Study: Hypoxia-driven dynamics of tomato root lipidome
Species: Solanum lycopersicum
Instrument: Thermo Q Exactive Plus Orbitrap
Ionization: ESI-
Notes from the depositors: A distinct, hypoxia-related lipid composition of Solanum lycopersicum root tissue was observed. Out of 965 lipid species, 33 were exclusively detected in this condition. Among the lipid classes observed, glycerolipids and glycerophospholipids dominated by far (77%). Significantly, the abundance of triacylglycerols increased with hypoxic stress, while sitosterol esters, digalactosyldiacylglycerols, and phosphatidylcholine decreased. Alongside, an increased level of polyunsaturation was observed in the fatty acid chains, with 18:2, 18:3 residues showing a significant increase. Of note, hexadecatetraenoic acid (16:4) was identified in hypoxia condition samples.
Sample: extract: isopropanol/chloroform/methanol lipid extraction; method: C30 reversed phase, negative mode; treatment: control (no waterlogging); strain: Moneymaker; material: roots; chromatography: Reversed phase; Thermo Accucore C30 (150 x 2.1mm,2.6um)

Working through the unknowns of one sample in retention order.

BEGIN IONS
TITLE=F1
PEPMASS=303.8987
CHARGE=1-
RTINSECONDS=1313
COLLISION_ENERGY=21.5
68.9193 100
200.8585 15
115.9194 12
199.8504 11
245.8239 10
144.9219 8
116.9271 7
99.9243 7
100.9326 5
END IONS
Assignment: Reads as inorganic or metal-containing ion.

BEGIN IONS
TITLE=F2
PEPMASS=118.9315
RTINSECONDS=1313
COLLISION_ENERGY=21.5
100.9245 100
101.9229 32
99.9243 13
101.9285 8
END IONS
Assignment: Reads as inorganic or metal-containing ion. The spectrum may be mixed.

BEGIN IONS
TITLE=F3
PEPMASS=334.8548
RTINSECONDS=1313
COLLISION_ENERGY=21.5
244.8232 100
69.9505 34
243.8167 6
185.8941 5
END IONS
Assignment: Reads as inorganic or metal-containing ion.

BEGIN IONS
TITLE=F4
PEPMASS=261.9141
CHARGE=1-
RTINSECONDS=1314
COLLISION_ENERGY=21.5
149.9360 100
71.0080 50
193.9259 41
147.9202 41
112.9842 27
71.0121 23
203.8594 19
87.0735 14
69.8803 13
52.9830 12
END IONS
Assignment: Reads as inorganic or metal-containing ion.

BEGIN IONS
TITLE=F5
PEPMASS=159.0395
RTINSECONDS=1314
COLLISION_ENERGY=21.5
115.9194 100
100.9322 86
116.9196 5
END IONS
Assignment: Reads as inorganic or metal-containing ion. The spectrum may be mixed.

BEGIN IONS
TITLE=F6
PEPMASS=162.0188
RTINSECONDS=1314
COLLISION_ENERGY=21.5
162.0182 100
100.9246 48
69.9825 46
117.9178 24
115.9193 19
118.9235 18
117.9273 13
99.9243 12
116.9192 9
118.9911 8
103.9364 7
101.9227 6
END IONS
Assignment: Reads as inorganic or metal-containing ion. The spectrum may be mixed.

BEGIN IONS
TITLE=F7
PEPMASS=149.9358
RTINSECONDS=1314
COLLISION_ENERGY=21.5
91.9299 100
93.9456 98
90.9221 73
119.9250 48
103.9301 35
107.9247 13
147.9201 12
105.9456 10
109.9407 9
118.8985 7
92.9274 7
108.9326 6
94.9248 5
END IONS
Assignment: Reads as inorganic or metal-containing ion.

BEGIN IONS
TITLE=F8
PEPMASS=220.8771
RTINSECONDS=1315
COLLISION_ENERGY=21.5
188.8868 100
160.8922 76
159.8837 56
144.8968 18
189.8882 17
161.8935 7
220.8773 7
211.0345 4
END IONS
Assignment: Reads as inorganic or metal-containing ion.
